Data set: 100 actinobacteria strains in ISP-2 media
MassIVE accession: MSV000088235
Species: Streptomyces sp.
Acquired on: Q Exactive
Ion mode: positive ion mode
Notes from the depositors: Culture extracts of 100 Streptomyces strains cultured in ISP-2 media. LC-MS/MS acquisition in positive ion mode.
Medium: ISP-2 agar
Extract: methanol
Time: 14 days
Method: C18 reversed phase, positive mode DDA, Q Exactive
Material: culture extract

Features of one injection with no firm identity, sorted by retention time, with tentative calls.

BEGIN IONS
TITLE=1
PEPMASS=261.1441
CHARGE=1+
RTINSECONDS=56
130.050 156 C5H8NO3+
132.102 999 C6H14NO2+
133.105 37
169.086 20
170.117 32
198.112 278 C10H16NO3+
244.118 288 C11H18NO5+
261.144 212 C11H21N2O5+ precursor
END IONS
Tentatively gamma-Glutamylleucine, CC(C)CC(NC(=O)CCC(N)C(=O)O)C(=O)O or a related isomer (C11H20N2O5, [M+H]+). Class: Carboxylic acids and derivatives.
Possible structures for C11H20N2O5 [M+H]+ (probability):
gamma-Glutamylleucine, CC(C)CC(NC(=O)CCC(N)C(=O)O)C(=O)O: 67%
gamma-Glu-Ile, CCC(C)C(NC(=O)CCC(N)C(=O)O)C(=O)O: 9%
other: 24%

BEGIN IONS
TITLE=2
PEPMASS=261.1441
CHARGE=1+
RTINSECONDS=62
130.050 159 C5H8NO3+
132.102 999 C6H14NO2+
133.105 27
170.117 31
198.112 278 C10H16NO3+
243.134 20
244.118 273 C11H18NO5+
261.144 220 C11H21N2O5+ precursor
END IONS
Tentatively gamma-Glutamylleucine, CC(C)CC(NC(=O)CCC(N)C(=O)O)C(=O)O or a related isomer (C11H20N2O5, [M+H]+). Class: Carboxylic acids and derivatives.
Possible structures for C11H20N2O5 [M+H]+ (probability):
gamma-Glutamylleucine, CC(C)CC(NC(=O)CCC(N)C(=O)O)C(=O)O: 67%
gamma-Glu-Ile, CCC(C)C(NC(=O)CCC(N)C(=O)O)C(=O)O: 9%
other: 24%

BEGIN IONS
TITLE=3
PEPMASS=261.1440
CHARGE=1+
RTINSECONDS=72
130.050 161 C5H8NO3+
132.102 999 C6H14NO2+
133.105 31
198.112 246 C10H16NO3+
243.134 21
244.118 277 C11H18NO5+
261.144 209 C11H21N2O5+ precursor
END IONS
Tentatively gamma-Glutamylleucine, CC(C)CC(NC(=O)CCC(N)C(=O)O)C(=O)O or a related isomer (C11H20N2O5, [M+H]+).
Possible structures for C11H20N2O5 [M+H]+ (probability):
gamma-Glutamylleucine, CC(C)CC(NC(=O)CCC(N)C(=O)O)C(=O)O: 67%
gamma-Glu-Ile, CCC(C)C(NC(=O)CCC(N)C(=O)O)C(=O)O: 9%
other: 24%

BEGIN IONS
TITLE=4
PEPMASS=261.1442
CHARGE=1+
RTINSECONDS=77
130.050 161 C5H8NO3+
132.102 999 C6H14NO2+
133.105 30
169.086 33
198.112 251 C10H16NO3+
243.134 23
244.118 302 C11H18NO5+
261.144 199 C11H21N2O5+ precursor
END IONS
Tentatively gamma-Glutamylleucine, CC(C)CC(NC(=O)CCC(N)C(=O)O)C(=O)O or a related isomer (C11H20N2O5, [M+H]+). Class: Carboxylic acids and derivatives.
Possible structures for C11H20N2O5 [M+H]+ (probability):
gamma-Glutamylleucine, CC(C)CC(NC(=O)CCC(N)C(=O)O)C(=O)O: 67%
gamma-Glu-Ile, CCC(C)C(NC(=O)CCC(N)C(=O)O)C(=O)O: 9%
other: 24%

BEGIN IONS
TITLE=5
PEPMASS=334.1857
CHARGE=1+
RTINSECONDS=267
101.060 815 C5H9O2+
109.065 565 C7H9O+
111.044 227 C6H7O2+
111.080 409 C7H11O+
113.060 999 C6H9O2+
115.075 446 C6H11O2+
121.065 106 C8H9O+
121.101 118 C9H13+
123.080 530 C8H11O+
125.059 141 C7H9O2+
127.075 89 C7H11O2+
131.070 730 C6H11O3+
137.096 335 C9H13O+
139.075 163 C8H11O2+
141.091 159 C8H13O2+
149.060 326 C9H9O2+
153.091 85 C9H13O2+
155.106 210 C9H15O2+
165.091 100 C10H13O2+
169.086 429 C9H13O3+
171.101 147 C9H15O3+
293.136 162
END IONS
C15H28NO7+; most likely C15H24O7 as [M+NH4]+. No structure assigned.

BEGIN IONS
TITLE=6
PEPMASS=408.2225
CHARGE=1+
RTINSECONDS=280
101.060 630 C5H9O2+
103.039 149 C4H7O3+
109.065 559 C7H9O+
109.101 179 C8H13+
111.044 274 C6H7O2+
111.080 348 C7H11O+
113.060 999 C6H9O2+
115.075 795 C6H11O2+
119.085 79 C9H11+
121.101 134 C9H13+
123.080 458 C8H11O+
125.060 161 C7H9O2+
127.075 140 C7H11O2+
131.070 534 C6H11O3+
137.096 162 C9H13O+
139.075 100 C8H11O2+
141.091 96 C8H13O2+
145.049 150 C6H9O4+
155.107 94 C9H15O2+
165.091 111 C10H13O2+
169.086 242 C9H13O3+
171.101 158 C9H15O3+
END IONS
C18H34NO9+; most likely C18H30O9 as [M+NH4]+. No structure assigned.

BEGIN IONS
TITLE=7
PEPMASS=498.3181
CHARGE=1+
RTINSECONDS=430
101.060 61 C5H9O2+
109.065 60 C7H9O+
113.060 83 C6H9O2+
121.101 59 C9H13+
123.042 298
123.080 198 C8H11O+
125.060 58 C7H9O2+
131.070 51 C6H11O3+
137.057 115
137.096 67 C9H13O+
155.010 48 C3H8O5P+
156.042 105 C3H11NO4P+
179.068 76
179.105 55
181.084 58
193.084 48
195.099 73
237.110 106
253.105 51
343.284 999 C20H39O4+
344.287 179
498.320 48 C23H49NO8P+ precursor
END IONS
Best ion formula, uncertain: C23H49NO8P+. This scan alone may not settle the call.
Possible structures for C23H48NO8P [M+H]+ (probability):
CCCCCCCCCCCCCCCCCC(=O)OCC(COP(=O)(O)OCCN)OO: 22%
CCCCCCCCCCCCCCCCCC(=O)OC(COO)COP(=O)(O)OCCN: 12%
other: 66%

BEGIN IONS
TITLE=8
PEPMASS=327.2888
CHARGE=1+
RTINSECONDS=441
107.085 58 C8H11+
109.065 57 C7H9O+
109.101 294 C8H13+
111.044 50 C6H7O2+
111.080 62 C7H11O+
111.117 68 C8H15+
113.060 102 C6H9O2+
121.101 68 C9H13+
123.042 153
123.080 181 C8H11O+
123.117 177 C9H15+
125.060 51 C7H9O2+
127.075 56 C7H11O2+
137.057 140
137.096 62 C9H13O+
153.091 50 C9H13O2+
155.106 99 C9H15O2+
179.107 50
197.078 132
263.236 63 C18H31O+
286.310 93
327.289 999 C20H39O3+ precursor
END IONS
Best ion formula, uncertain: C20H39O3+.

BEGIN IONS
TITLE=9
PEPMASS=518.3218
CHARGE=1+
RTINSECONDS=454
120.966 497
123.080 39
178.024 51 C3H10NNaO4P+
195.003 33
341.305 999 C21H41O3+
342.308 154
363.287 73 C21H40NaO3+
461.264 968 C21H43NaO7P+
462.267 165
END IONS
C24H50NNaO7P+; most likely C24H50NO7P as [M+Na]+. No structure assigned.
Possible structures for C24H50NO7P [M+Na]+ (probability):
CCCCCCCCCCCCCCCCCC(=O)OCC(O)COP(=O)(O)OCCNC: 30%
other: 70%

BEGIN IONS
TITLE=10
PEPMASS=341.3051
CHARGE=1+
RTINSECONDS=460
109.101 106 C8H13+
111.080 17 C7H11O+
111.117 37 C8H15+
113.060 23 C6H9O2+
115.075 21 C6H11O2+
121.101 26 C9H13+
123.042 25
123.080 46 C8H11O+
123.117 60 C9H15+
135.116 18 C10H15+
137.096 18 C9H13O+
137.132 30 C10H17+
139.075 16 C8H11O2+
139.111 18 C9H15O+
151.148 24 C11H19+
169.085 16
181.083 15
183.063 33
209.078 43
285.278 15 C18H37O2+
301.141 35
341.305 999 C21H41O3+ precursor
END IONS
Best ion formula, uncertain: C21H41O3+.

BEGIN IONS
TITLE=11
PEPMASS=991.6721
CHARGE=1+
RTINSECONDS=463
109.065 22
111.081 23
123.042 26
123.080 35
137.057 37
156.042 36
195.099 27
197.078 28
210.254 24
212.068 21
230.078 27
237.109 23
341.305 999 C21H41O3+
342.309 114
461.262 23
478.330 187
496.339 333
497.344 36
534.207 23
557.419 21
636.944 22
END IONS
Tentatively the lipid LPE 19:0 (C24H50NO7P, [2M+H]+). Another ion of the same compound would help confirm this.

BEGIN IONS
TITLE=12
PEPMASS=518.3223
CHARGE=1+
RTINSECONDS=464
120.966 33
123.042 23
123.080 40
195.003 24
341.305 88 C21H41O3+
443.253 249 C21H41NaO6P+
444.256 45
461.263 999 C21H43NaO7P+
462.267 171
END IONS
C24H50NNaO7P+; most likely C24H50NO7P as [M+Na]+. No structure assigned. Class: Glycerophospholipids.
Possible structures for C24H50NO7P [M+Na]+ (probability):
CCCCCCCCCCCCCCCCCC(=O)OCC(O)COP(=O)(O)OCCNC: 30%
other: 70%

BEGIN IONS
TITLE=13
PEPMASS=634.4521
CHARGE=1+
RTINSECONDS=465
101.060 90 C5H9O2+
113.060 90 C6H9O2+
121.065 219 C8H9O+
123.041 115
123.080 176 C8H11O+
131.070 122 C6H11O3+
133.086 999 C6H13O3+
134.089 67
137.096 67 C9H13O+
147.080 118 C10H11O+
149.096 108 C10H13O+
163.111 77 C11H15O+
165.091 233 C10H13O2+
177.112 224 C8H17O4+
191.106 65 C12H15O2+
193.122 81 C12H17O2+
209.117 156 C12H17O3+
211.133 63 C12H19O3+
235.132 61 C14H19O3+
247.205 228 C17H27O+
291.232 572 C19H31O2+
292.234 107
END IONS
Tentatively Nonoxynol-9, CCCCCCCCCc1ccc(OCCOCCOCCOCCOCCOCCOCCOCCOCCO)cc1 (C33H60O10, [M+NH4]+). Class: Phenol ethers.
Possible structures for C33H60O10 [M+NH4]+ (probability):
Nonoxynol-9, CCCCCCCCCc1ccc(OCCOCCOCCOCCOCCOCCOCCOCCOCCO)cc1: 63%
CCC(C)CC(C)(CC)c1ccc(OCCOCCOCCOCCOCCOCCOCCOCCOCCO)cc1: 6%
CCC(C)CCC(CC)c1ccc(OCCOCCOCCOCCOCCOCCOCCOCCOCCO)cc1: 5%
CCCCCCC(C)(C)c1ccc(OCCOCCOCCOCCOCCOCCOCCOCCOCCO)cc1: 4%
other: 22%

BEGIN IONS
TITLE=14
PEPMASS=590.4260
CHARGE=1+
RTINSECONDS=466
113.060 70 C6H9O2+
121.065 232 C8H9O+
121.101 55 C9H13+
123.042 186
123.080 121 C8H11O+
130.086 57
133.086 999
137.096 68 C9H13O+
147.080 141 C10H11O+
149.096 90 C10H13O+
165.091 352 C10H13O2+
167.107 77 C10H15O2+
177.112 261
181.083 58
191.106 57 C12H15O2+
193.122 58 C12H17O2+
209.117 116 C12H17O3+
211.133 65 C12H19O3+
247.206 213 C17H27O+
291.231 521 C19H31O2+
292.235 78
335.258 91
END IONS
Tentatively CCCCCCCCCc1ccc(OCCOCCOCCOCCOCCOCCOCCOCCO)cc1 or a related isomer (C31H56O9, [M+NH4]+).
Possible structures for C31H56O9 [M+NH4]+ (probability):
CCCCCCCCCc1ccc(OCCOCCOCCOCCOCCOCCOCCOCCO)cc1: 32%
CCCCCCC(C)(C)c1ccc(OCCOCCOCCOCCOCCOCCOCCOCCO)cc1: 6%
CCC(C)CCC(CC)c1ccc(OCCOCCOCCOCCOCCOCCOCCOCCO)cc1: 4%
CCCCC(CCCC)c1ccc(OCCOCCOCCOCCOCCOCCOCCOCCO)cc1: 4%
CCCCCC(C)(CC)c1ccc(OCCOCCOCCOCCOCCOCCOCCOCCO)cc1: 3%
other: 51%

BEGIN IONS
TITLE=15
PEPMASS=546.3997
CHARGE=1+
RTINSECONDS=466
109.101 60 C8H13+
111.080 72 C7H11O+
113.060 62 C6H9O2+
121.065 357 C8H9O+
123.042 97
123.080 120 C8H11O+
131.070 56 C6H11O3+
133.086 999
147.080 104 C10H11O+
149.096 75 C10H13O+
163.112 55 C11H15O+
165.091 457 C10H13O2+
177.112 254
191.106 61 C12H15O2+
193.122 50 C12H17O2+
209.117 294 C12H17O3+
211.133 50 C12H19O3+
247.205 256 C17H27O+
291.232 646 C19H31O2+
292.235 52
335.257 47
403.232 182 C20H35O8+
END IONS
Tentatively CCCCCCCCCc1ccc(OCCOCCOCCOCCOCCOCCOCCO)cc1 or a related isomer (C29H52O8, [M+NH4]+).
Possible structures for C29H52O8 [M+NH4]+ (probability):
CCCCCCCCCc1ccc(OCCOCCOCCOCCOCCOCCOCCO)cc1: 21%
CCCCCCC(C)(C)c1ccc(OCCOCCOCCOCCOCCOCCOCCO)cc1: 17%
other: 62%

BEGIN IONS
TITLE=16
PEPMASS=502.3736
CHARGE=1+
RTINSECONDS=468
109.101 71 C8H13+
111.080 73 C7H11O+
113.059 111 C6H9O2+
121.065 500 C8H9O+
123.041 87
123.080 248 C8H11O+
133.086 999
137.057 66
147.080 120 C10H11O+
149.096 106 C10H13O+
163.112 64 C11H15O+
165.091 730 C10H13O2+
177.112 261
191.106 63 C12H15O2+
209.117 321 C12H17O3+
247.205 189 C17H27O+
271.153 71 C14H23O5+
291.231 614
335.258 74
359.206 474 C18H31O7+
360.210 68
485.347 95 C27H49O7+
END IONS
Tentatively CCCCCCCCCc1ccc(OCCOCCOCCOCCOCCOCCO)cc1 or a related isomer (C27H48O7, [M+NH4]+). Class: Benzene and substituted derivatives.
Possible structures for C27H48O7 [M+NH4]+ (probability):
CCCCCCCCCc1ccc(OCCOCCOCCOCCOCCOCCO)cc1: 37%
CCCCCCC(C)(C)c1ccc(OCCOCCOCCOCCOCCOCCO)cc1: 29%
CCC(C)CCC(CC)c1ccc(OCCOCCOCCOCCOCCOCCO)cc1: 4%
other: 30%

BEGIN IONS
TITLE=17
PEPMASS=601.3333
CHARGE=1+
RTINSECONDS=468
109.101 27
133.086 21
155.010 201 C3H8O5P+
317.063 23
341.305 999 C21H41O3+
342.308 153
END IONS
Probably LPI 18:0, C27H53O12P, as [M+H]+.

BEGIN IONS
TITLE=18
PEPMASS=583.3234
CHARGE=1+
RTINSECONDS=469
109.028 49 C6H5O2+
109.101 99 C8H13+
111.117 51 C8H15+
123.042 37
123.080 37
123.117 68 C9H15+
137.132 30
151.148 22
155.010 997 C3H8O5P+
156.014 25
209.078 22
243.026 21
249.258 27
317.063 73 C9H18O10P+
341.305 999 C21H41O3+
342.308 141
411.310 22
429.320 58 C24H45O6+
END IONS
Probably LPI 18:0, C27H53O12P, as [M+H-H2O]+.

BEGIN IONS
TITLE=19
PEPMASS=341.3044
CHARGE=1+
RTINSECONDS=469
101.060 21 C5H9O2+
107.085 20 C8H11+
109.065 15 C7H9O+
109.101 96 C8H13+
111.080 26 C7H11O+
111.117 25 C8H15+
113.060 42 C6H9O2+
115.075 26 C6H11O2+
121.101 25 C9H13+
123.042 27
123.080 46 C8H11O+
123.117 41 C9H15+
137.096 20 C9H13O+
137.132 20 C10H17+
139.112 17 C9H15O+
149.096 17 C10H13O+
151.148 21 C11H19+
169.086 25
179.106 17
183.063 31
209.078 64
341.305 999 C21H41O3+ precursor
END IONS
Best ion formula, uncertain: C21H41O3+. Possibly formed in the source.

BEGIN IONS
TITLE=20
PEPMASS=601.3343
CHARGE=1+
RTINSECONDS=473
109.101 24
155.010 210 C3H8O5P+
317.063 25
341.305 999 C21H41O3+
342.308 131
END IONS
Probably LPI 18:0, C27H53O12P, as [M+H]+.

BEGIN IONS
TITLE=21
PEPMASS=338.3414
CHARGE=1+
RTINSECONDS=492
109.101 446 C8H13+
111.117 327 C8H15+
114.091 174 C6H12NO+
121.101 330 C9H13+
123.042 214
123.080 253 C8H11O+
123.117 301 C9H15+
125.096 175 C8H13O+
125.132 178 C9H17+
128.107 172 C7H14NO+
135.117 422 C10H15+
137.057 183
137.132 171 C10H17+
142.122 171 C8H16NO+
149.132 370 C11H17+
151.148 209 C11H19+
163.148 234 C12H19+
209.078 627
303.304 507 C22H39+
321.278 166
321.315 625 C22H41O+
338.341 999 C22H44NO+ precursor
END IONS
Tentatively the lipid FA 22:1 amide (C22H43NO, [M+H]+).

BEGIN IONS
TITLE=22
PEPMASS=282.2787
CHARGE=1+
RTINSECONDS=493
100.076 118 C5H10NO+
107.086 115 C8H11+
109.101 273 C8H13+
111.080 160 C7H11O+
111.117 250 C8H15+
114.091 198 C6H12NO+
121.101 238 C9H13+
123.080 98 C8H11O+
123.117 136 C9H15+
125.096 151 C8H13O+
125.133 93 C9H17+
128.107 129 C7H14NO+
135.117 330 C10H15+
139.112 98 C9H15O+
142.123 109 C8H16NO+
149.132 278 C11H17+
163.148 197
177.164 117
191.179 96
247.242 649 C18H31+
265.252 420 C18H33O+
282.279 999 C18H36NO+ precursor
END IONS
Tentatively the lipid FA 18:1 amide (C18H35NO, [M+H]+).
